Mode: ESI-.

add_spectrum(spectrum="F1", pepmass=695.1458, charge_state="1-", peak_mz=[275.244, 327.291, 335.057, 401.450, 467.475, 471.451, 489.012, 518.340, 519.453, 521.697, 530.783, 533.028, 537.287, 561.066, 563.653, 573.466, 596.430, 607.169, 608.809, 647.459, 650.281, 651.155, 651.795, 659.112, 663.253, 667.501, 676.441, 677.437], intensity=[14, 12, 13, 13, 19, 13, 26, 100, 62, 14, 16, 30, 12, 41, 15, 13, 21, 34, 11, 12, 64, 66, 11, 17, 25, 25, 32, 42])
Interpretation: Best ion formula, uncertain: C30H31O19-. This scan alone may not settle the call. Much of the strong signal is not assigned to this ion. Retention time: 2363 s. CE 35.

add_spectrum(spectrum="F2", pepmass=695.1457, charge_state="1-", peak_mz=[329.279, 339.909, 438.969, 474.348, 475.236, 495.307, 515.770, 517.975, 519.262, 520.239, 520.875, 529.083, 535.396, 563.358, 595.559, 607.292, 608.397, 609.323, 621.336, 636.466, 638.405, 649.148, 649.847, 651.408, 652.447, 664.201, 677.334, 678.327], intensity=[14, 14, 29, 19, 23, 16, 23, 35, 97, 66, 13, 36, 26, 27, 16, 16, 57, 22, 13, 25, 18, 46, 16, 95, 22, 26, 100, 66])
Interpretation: Best ion formula, uncertain: C30H31O19-. Much of the strong signal is not assigned to this ion. Retention time: 2369 s. CE 35.

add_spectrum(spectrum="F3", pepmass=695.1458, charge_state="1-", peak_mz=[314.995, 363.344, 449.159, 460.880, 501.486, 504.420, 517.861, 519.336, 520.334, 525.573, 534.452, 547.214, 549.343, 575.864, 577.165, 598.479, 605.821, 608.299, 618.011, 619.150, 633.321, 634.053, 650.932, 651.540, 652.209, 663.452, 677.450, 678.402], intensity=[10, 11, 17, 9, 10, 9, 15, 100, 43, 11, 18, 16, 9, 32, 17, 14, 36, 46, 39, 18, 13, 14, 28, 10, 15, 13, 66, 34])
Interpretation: Best ion formula, uncertain: C30H31O19-. This scan alone may not settle the call. Much of the strong signal is not assigned to this ion. Retention time: 2367 s. CE 35.

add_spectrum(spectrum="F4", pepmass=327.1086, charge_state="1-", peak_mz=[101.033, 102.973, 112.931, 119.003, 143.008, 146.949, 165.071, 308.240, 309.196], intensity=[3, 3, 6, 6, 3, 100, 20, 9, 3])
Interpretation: Best ion formula, uncertain: C15H19O8-. This scan alone may not settle the call. Much of the strong signal is not assigned to this ion. Retention time: 2351 s. CE 35.

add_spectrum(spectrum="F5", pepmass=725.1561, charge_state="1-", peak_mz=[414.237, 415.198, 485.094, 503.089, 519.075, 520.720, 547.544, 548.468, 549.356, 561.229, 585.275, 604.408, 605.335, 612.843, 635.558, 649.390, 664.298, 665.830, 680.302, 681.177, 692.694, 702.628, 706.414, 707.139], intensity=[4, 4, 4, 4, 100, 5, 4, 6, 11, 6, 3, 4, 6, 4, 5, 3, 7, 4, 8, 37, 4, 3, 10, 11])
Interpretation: Best ion formula, uncertain: C31H33O20-. Retention time: 2370 s. CE 35.

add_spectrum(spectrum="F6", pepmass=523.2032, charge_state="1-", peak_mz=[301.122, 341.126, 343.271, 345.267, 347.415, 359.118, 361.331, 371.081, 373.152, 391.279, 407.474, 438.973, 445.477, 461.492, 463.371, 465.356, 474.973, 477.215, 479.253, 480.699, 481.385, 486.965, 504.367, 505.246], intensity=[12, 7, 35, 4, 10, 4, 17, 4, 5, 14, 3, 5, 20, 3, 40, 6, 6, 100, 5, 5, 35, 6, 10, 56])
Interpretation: Best ion formula, uncertain: C22H35O14-. Another ion of the same compound would help confirm this. Much of the strong signal is not assigned to this ion. Retention time: 2359 s. CE 35.

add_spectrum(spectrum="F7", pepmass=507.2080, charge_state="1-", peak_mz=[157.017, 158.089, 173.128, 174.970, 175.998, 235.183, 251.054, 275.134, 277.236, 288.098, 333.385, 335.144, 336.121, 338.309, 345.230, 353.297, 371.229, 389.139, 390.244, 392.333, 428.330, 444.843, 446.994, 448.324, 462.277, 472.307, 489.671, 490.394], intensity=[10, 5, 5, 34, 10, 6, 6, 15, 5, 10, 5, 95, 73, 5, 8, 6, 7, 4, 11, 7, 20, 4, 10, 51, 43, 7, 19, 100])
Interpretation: Best ion formula, uncertain: C22H35O13-. This scan alone may not settle the call. Much of the strong signal is not assigned to this ion. Retention time: 2368 s. CE 35.

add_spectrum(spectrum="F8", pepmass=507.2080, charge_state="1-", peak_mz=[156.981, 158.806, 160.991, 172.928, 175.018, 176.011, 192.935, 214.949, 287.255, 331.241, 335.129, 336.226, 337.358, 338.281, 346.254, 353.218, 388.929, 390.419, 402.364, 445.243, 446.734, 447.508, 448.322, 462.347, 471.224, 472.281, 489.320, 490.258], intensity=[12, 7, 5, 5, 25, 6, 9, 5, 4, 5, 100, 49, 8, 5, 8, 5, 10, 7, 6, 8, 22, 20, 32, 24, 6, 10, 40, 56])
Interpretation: Best ion formula, uncertain: C22H35O13-. Much of the strong signal is not assigned to this ion. Retention time: 2365 s. CE 35.

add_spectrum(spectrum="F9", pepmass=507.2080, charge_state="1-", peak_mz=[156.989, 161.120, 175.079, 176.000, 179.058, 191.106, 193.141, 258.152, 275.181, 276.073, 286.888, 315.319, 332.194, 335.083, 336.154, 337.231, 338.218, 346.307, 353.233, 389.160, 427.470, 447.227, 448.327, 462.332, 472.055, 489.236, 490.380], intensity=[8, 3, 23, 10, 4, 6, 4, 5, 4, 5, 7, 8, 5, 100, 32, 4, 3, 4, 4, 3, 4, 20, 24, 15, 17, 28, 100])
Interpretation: Best ion formula, uncertain: C22H35O13-. This scan alone may not settle the call. Much of the strong signal is not assigned to this ion. Retention time: 2369 s. CE 35.

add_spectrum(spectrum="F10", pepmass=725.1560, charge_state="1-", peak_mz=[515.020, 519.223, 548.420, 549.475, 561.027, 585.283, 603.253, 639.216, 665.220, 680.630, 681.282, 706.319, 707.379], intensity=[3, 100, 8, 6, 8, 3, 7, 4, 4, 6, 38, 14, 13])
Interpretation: Best ion formula, uncertain: C31H33O20-. This scan alone may not settle the call. Much of the strong signal is not assigned to this ion. Retention time: 2367 s. CE 35.

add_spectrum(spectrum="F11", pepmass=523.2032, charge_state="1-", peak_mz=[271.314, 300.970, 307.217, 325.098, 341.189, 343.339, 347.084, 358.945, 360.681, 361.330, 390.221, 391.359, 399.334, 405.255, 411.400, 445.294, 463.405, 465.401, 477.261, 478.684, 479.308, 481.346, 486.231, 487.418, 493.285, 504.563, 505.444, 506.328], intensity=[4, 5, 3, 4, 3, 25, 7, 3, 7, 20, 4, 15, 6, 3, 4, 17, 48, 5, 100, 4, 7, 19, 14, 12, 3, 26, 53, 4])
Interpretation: Best ion formula, uncertain: C22H35O14-. Another ion of the same compound would help confirm this. Much of the strong signal is not assigned to this ion. Retention time: 2356 s. CE 35.

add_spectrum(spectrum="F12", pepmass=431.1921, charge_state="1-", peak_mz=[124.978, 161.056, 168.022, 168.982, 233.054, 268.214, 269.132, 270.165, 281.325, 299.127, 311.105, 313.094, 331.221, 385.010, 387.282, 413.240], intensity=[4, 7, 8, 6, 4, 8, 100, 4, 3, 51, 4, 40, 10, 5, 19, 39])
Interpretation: Best ion formula, uncertain: C20H31O10-. This scan alone may not settle the call. Much of the strong signal is not assigned to this ion. Retention time: 2355 s. CE 35.

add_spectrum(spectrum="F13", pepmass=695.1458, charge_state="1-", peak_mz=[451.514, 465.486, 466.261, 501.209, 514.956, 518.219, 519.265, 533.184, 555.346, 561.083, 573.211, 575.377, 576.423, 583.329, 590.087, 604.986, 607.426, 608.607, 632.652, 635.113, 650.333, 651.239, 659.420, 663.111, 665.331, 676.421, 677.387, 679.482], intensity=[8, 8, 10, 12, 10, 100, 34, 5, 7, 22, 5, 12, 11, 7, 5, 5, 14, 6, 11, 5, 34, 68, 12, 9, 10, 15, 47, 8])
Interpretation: Best ion formula, uncertain: C30H31O19-. This scan alone may not settle the call. Much of the strong signal is not assigned to this ion. Retention time: 2366 s. CE 35.

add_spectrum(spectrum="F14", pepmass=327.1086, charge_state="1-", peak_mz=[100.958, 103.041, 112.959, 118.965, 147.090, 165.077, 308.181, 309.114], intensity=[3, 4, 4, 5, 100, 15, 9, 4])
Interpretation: Best ion formula, uncertain: C15H19O8-. This scan alone may not settle the call. Much of the strong signal is not assigned to this ion. Retention time: 2352 s. CE 35.

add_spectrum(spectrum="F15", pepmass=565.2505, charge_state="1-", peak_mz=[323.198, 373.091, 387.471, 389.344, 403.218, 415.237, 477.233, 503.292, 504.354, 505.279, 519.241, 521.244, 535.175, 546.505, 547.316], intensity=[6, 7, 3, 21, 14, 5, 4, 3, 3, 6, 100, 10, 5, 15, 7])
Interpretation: Best ion formula, uncertain: C25H41O14-. Retention time: 2357 s. CE 35.

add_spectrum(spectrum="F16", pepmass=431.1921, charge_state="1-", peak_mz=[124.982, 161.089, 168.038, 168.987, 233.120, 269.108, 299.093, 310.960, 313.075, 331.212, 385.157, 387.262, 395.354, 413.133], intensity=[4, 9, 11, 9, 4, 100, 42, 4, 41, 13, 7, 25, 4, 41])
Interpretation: Best ion formula, uncertain: C20H31O10-. This scan alone may not settle the call. Much of the strong signal is not assigned to this ion. Retention time: 2353 s. CE 35.

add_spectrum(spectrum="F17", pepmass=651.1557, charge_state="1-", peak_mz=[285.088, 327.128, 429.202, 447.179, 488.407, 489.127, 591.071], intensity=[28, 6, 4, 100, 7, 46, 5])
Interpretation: Best ion formula, uncertain: C29H31O17-. Retention time: 2365 s. CE 35.

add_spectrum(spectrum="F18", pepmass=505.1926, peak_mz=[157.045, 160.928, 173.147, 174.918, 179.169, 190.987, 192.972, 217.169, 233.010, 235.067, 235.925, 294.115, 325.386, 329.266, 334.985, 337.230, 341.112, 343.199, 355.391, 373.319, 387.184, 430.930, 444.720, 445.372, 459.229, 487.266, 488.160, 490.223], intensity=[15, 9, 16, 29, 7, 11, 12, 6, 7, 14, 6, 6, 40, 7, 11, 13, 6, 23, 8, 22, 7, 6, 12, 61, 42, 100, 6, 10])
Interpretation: Best ion formula, uncertain: C22H33O13-. This scan alone may not settle the call. Much of the strong signal is not assigned to this ion. Retention time: 2357 s. CE 35.

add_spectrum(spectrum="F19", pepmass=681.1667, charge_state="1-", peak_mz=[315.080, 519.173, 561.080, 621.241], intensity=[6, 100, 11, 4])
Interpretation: Best ion formula, uncertain: C30H33O18-. This scan alone may not settle the call. Retention time: 2352 s. CE 35.

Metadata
Listed for the study as a whole: Petroselinum crispum, blank sample
Mass spectrometer: LTQ-FT (Thermo Fisher Scientific)
Sample: cultivar: Paramount; treatment: greenhouse grown; tissue: shoot; organism: Petroselinum crispum
Dataset: LC-MS analysis of parsley
Accession: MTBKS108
